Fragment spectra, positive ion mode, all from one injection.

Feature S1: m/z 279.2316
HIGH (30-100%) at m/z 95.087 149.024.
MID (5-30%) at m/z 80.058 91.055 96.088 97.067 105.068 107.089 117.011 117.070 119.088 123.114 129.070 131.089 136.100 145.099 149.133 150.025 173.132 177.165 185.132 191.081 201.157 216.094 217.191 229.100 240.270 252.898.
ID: The ion is C18H31O2+. A better scan would help confirm this. Much of the strong signal is not assigned to this ion. Eluted at 7.9 min.

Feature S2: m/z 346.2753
HIGH (30-100%) at m/z 95.086 [C7H11+] 109.101 [C8H13+] 313.274.
MID (5-30%) at m/z 81.070 [C6H9+] 93.070 [C7H9+] 96.089 97.067 97.101 [C7H13+] 111.079 [C7H11O+] 111.123 112.118 121.100 137.131 [C10H17+] 149.130 151.148 [C11H19+] 163.148 [C12H19+] 173.151 180.181 209.194 221.228 [C16H29+] 239.236 [C16H31O+] 247.244 [C18H31+ (loss of C4H5NO2)] 248.243 257.123 257.246 [C16H33O2+ (loss of C6H3N)] 265.255 [C18H33O+ (loss of C4H3NO)] 275.258 314.276.
ID: Tentative composition C22H36NO2+. This ion alone may not settle the call. Eluted at 8.2 min.

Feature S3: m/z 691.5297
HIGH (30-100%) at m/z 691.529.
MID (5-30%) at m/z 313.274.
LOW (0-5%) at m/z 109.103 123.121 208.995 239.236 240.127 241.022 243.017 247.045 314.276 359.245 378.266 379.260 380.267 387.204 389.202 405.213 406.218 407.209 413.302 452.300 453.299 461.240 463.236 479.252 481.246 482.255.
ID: Fragments with one fitting formula: 109.103 C8H13+. Formula: undetermined. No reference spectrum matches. Eluted at 8.2 min.

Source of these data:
Organism or sample type: Homo sapiens
Acquired on: maXis
Method: RPLC positive mode, maXis impact HD
Material: breast milk
Data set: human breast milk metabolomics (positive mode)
